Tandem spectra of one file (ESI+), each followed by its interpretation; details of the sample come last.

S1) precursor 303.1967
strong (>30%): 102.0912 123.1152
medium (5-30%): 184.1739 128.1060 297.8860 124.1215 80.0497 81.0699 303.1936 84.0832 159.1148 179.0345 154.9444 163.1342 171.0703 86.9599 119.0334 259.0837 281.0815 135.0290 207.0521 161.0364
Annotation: Low-mass fragments fit 102.0912 C5H12NO+, 81.0699 C6H9+, 80.0497 C5H6N+. No confident formula. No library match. It comes off at 79 s.

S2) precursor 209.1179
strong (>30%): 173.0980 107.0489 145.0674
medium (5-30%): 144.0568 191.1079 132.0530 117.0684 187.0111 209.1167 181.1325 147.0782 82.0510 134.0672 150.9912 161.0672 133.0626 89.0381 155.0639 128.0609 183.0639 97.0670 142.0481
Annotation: Tentative composition C12H17O3+. The call may need more than this one scan. It comes off at 123 s.

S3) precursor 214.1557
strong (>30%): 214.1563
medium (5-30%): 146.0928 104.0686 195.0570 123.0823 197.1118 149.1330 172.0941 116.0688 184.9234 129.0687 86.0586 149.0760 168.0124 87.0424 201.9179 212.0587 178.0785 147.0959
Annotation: Tentative composition C10H20N3O2+. The call may need more than this one scan. It comes off at 134 s.

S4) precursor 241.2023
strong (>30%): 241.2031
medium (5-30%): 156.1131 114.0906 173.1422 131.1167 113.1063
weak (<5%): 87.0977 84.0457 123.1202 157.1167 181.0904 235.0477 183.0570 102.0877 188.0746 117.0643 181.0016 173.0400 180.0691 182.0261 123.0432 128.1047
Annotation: Tentative composition C12H25N4O+. It comes off at 141 s.

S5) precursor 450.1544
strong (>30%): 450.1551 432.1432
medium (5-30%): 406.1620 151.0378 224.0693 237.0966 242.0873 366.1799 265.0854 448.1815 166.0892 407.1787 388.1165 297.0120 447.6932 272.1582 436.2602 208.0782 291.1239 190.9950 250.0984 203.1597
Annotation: Mass differences fit H2O to 432.1432. No confident formula. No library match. It comes off at 176 s.

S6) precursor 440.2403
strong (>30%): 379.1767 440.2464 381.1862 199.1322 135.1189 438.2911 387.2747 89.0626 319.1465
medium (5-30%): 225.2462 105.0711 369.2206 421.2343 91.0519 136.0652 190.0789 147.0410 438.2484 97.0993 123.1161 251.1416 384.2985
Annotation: Tentative composition C19H39NO8P+. A better scan would help confirm this. It comes off at 262 s.

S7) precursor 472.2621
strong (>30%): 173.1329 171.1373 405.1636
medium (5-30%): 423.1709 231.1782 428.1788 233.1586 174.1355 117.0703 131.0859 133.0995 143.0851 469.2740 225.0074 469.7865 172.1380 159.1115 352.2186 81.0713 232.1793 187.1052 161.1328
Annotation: Low-mass fragments fit 173.1329 C13H17+, 161.1328 C12H17+, 143.0851 C11H11+, 131.0859 C10H11+, 117.0703 C9H9+. No confident formula. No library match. It comes off at 302 s.

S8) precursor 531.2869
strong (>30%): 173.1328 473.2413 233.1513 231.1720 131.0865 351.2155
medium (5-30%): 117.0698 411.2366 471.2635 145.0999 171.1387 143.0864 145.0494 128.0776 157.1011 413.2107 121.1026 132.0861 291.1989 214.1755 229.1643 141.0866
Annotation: Low-mass fragments fit 173.1328 C13H17+, 171.1387 C10H19O2+, 157.1011 C12H13+, 117.0698 C9H9+. No confident formula. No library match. It comes off at 302 s.

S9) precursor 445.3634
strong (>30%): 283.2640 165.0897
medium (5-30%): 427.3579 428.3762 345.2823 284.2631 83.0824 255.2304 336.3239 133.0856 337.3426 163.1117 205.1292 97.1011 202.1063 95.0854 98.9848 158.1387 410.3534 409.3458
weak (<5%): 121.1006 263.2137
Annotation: Low-mass fragments fit 163.1117 C11H15O+, 133.0856 C6H13O3+, 97.1011 C7H13+, 95.0854 C7H11+. No confident formula. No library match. It comes off at 445 s.

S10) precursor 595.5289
strong (>30%): 313.2731 [C19H37O3+] 339.2909 577.5214 [C37H69O4+ loss of H2O]
medium (5-30%): 314.2772 593.5923 340.2938 578.5213 310.3073 93.0696 [C7H9+] 133.0872 135.1190 312.3044 95.0854 [C7H11+] 247.2461 265.2537 [C18H33O+] 580.5327 256.9725 416.3592 85.0648 [C5H9O+] 163.1160 88.0472 131.0691
Annotation: Likely formula C37H70O5 ([M+H]+, ion C37H71O5+). Class: Glycerolipids. A better scan would help confirm this. (p = 0.89). It comes off at 569 s.

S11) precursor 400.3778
strong (>30%): 400.3806 [C24H50NO3+ precursor] 311.2953 [C20H39O2+ loss of C4H11NO]
weak (<5%): 312.2792 311.1906 328.2054 306.2754 340.3518 398.3311 398.4850 383.2521 244.1259 314.3082 397.1335
Annotation: Tentative composition C24H50NO3+. A better scan would help confirm this. (p = 0.90). It comes off at 601 s.

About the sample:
Organism: Homo sapiens
Mass spectrometer: maXis impact HD
Preparation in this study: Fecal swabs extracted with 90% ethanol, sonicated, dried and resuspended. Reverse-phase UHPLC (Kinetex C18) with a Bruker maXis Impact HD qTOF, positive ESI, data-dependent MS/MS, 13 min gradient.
Extract: 90% ethanol-water
Method: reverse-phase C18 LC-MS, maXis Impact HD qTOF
Material: stool (fecal swab)
Data set: American Gut Phase 1 - Metabolomics
